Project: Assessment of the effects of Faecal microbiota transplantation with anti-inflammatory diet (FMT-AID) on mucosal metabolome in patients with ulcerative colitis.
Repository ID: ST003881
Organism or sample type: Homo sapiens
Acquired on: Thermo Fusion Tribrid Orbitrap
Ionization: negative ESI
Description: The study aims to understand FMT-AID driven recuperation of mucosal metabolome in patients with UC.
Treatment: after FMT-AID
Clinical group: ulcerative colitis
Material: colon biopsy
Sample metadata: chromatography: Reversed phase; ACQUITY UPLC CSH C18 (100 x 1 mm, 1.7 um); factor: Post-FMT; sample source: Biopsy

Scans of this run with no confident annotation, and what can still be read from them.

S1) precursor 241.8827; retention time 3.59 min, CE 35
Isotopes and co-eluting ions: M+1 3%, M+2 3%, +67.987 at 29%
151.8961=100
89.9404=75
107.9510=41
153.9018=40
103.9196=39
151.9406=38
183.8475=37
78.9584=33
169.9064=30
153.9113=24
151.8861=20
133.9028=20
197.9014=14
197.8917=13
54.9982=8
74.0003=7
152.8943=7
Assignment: Likely inorganic or metal-containing ion.

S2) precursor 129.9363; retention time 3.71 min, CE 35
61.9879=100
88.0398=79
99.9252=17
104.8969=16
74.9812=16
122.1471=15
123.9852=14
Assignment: Unassigned. The spectrum may be mixed.

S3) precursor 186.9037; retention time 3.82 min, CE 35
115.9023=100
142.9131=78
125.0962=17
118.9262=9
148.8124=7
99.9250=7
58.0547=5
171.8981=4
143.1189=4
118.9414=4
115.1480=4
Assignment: Likely inorganic or metal-containing ion. The spectrum may be mixed.

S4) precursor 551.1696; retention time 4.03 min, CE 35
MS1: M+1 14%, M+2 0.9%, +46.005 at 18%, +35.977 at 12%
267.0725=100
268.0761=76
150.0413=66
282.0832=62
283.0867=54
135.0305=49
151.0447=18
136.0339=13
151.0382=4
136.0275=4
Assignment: Not annotated.

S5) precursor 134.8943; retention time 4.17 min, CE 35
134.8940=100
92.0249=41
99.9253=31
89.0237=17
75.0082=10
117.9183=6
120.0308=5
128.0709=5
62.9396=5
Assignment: No annotation. The spectrum may be mixed.

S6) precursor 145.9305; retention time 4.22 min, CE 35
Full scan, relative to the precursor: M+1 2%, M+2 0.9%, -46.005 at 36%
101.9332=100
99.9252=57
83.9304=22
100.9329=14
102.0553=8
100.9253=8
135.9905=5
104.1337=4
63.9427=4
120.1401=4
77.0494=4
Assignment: Likely inorganic or metal-containing ion.

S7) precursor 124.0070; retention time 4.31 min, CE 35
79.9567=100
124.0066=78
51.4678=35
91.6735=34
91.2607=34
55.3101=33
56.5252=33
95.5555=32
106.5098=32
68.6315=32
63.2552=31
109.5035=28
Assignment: Composition C2H6NO3S-; not identified further. A better scan would help confirm this. Some main peaks are unassigned, so the spectrum may be mixed.

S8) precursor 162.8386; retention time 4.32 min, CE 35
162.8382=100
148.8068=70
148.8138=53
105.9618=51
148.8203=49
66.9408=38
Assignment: Likely inorganic or metal-containing ion.

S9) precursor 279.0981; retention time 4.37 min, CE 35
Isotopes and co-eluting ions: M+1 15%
164.0709=100 C9H10NO2-
279.0968=84 C13H15N2O5- precursor
235.1071=73 C12H15N2O3-
88.0397=66 C3H6NO2-
115.0029=66 C4H3O4-
163.0867=60 C9H11N2O-
71.0245=39 C2H3N2O-
146.0602=25 C9H8NO-
71.0132=23 C3H3O2-
233.1725=22
246.7248=21
247.3112=20
252.1207=19
189.1015=17 C11H13N2O-
88.0446=16
Assignment: Likely H-phe-asp-oh, NC(Cc1ccccc1)C(=O)NC(CC(=O)O)C(=O)O or a close isomer (C13H16N2O5, [M-H]-). Likely class: Carboxylic acids and derivatives.
Candidates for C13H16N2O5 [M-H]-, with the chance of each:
H-phe-asp-oh, NC(Cc1ccccc1)C(=O)NC(CC(=O)O)C(=O)O 0.73
not listed 0.27

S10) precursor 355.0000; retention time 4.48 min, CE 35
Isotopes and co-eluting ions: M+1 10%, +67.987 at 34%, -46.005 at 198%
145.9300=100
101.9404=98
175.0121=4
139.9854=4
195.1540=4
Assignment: Likely inorganic or metal-containing ion.

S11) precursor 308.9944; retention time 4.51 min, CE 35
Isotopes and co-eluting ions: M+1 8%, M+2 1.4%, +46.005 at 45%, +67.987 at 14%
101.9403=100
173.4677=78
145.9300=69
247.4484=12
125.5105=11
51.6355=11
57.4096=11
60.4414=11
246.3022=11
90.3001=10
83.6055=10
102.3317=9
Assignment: Likely inorganic or metal-containing ion. A better scan would help confirm this.

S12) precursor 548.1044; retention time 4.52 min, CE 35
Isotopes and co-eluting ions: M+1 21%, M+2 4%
111.0193=100 C4H3N2O2-
548.1014=52 C18H23N5O13P- precursor
436.0740=13
78.9585=8 O3P-
322.0431=7 C9H13N3O8P-
211.0005=6 C5H8O7P-
192.9899=5 C5H6O6P-
96.9691=5 H2O4P-
Assignment: [M-H]- of C18H24N5O13P; a weak lead is Nc1ccn(C2OC(COP(=O)(O)OC3C(CO)OC(n4ccc(=O)[nH]c4=O)C3O)C(O)C2O)c(=O)n1 or something close to it. Likely class: Pyrimidine nucleotides.
Candidates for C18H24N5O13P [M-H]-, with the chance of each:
Nc1ccn(C2OC(COP(=O)(O)OC3C(CO)OC(n4ccc(=O)[nH]c4=O)C3O)C(O)C2O)c(=O)n1 0.34
Nc1ccn(C2OC(CO)C(OP(=O)(O)OCC3OC(n4ccc(=O)[nH]c4=O)C(O)C3O)C2O)c(=O)n1 0.34
Nc1ccn(C2OC(COP(=O)(O)OC3C(O)C(CO)OC3n3ccc(=O)[nH]c3=O)C(O)C2O)c(=O)n1 0.03
not listed 0.29

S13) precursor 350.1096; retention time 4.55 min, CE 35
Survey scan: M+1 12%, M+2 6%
87.0083=100 C3H3O3-
98.0605=16 C5H8NO-
170.0446=15 C7H8NO4-
112.8885=6
62.0742=6
87.9856=6
119.8445=6
175.8876=5
123.8668=5
83.0480=5
101.0923=5
88.9029=5
Assignment: Likely formula C13H21NO10 ([M-H]-, ion C13H20NO10-). A better scan would help confirm this.
Candidates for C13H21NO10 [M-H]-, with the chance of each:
N-Acetyl-9-O-acetylneuraminic acid, CC(=O)NC1C(O)CC(O)(C(=O)O)OC1C(O)C(O)COC(C)=O 0.44
7-O-Acetyl-N-acetylneuraminic acid, CC(=O)NC1C(O)CC(O)(C(=O)O)OC1C(OC(C)=O)C(O)CO 0.10
CC(=O)NC1C(OC(C)=O)CC(O)(C(=O)O)OC1C(O)C(O)CO 0.05
CC(=O)NC1C(O)CC(O)(C(=O)O)OC1C(O)C(CO)OC(C)=O 0.04
not listed 0.37

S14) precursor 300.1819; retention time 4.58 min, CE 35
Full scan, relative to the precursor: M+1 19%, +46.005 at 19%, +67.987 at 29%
99.0082=100 C4H3O3-
164.0709=61 C9H10NO2-
147.0443=16 C9H7O2-
96.9693=13
169.1340=12
232.0581=11
274.8406=9
116.0708=9 C5H10NO2-
102.9866=8
156.9399=8
Assignment: Best ion formula, uncertain: C15H26NO5-.

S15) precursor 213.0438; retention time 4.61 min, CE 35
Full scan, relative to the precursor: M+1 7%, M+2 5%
96.9596=100 HO4S-
213.0426=94 C6H13O6S- precursor
148.8138=12
148.8207=10
148.8275=8
60.0559=8
54.0695=7
Assignment: Best ion formula, uncertain: C6H13O6S-. A better scan would help confirm this.

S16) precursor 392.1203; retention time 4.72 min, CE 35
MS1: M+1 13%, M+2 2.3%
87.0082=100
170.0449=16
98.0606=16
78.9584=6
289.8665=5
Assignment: Unassigned.
